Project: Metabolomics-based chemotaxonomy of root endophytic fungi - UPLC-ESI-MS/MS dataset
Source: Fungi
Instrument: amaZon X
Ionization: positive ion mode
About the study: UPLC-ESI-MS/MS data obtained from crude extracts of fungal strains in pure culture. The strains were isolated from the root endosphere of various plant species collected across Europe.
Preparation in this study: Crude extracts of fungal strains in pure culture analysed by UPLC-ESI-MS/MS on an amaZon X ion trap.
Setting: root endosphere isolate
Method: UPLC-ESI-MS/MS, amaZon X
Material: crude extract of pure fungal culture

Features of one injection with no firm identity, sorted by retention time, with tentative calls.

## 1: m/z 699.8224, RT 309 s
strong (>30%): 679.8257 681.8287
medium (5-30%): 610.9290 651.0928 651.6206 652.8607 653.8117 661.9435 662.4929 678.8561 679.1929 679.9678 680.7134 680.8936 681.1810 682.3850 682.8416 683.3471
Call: Likely inorganic or metal-containing ion. Estimated probability 0.65.

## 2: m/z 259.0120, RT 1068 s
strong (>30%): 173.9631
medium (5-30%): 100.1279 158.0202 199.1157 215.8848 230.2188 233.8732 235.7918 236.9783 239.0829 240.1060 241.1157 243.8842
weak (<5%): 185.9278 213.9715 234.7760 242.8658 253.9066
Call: Likely inorganic or metal-containing ion. Estimated probability 0.65.

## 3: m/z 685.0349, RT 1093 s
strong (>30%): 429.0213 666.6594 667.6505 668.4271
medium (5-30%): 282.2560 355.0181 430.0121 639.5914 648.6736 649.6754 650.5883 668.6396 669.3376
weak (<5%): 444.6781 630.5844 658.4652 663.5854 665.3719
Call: Likely inorganic or metal-containing ion. This scan alone may not settle the call. Estimated probability 0.66.

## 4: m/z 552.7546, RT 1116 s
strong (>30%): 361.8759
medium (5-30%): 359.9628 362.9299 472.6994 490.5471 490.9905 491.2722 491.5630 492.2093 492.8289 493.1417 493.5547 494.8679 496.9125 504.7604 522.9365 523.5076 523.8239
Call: Likely inorganic or metal-containing ion. Estimated probability 0.65.

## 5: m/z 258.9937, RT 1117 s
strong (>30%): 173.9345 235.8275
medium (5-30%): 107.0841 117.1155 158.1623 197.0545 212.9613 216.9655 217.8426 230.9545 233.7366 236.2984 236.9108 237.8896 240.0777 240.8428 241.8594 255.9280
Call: Likely inorganic or metal-containing ion. Estimated probability 0.65.

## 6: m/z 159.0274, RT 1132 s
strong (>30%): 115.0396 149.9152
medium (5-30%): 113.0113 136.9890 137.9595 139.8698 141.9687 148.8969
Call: Likely inorganic or metal-containing ion. Estimated probability 0.65.
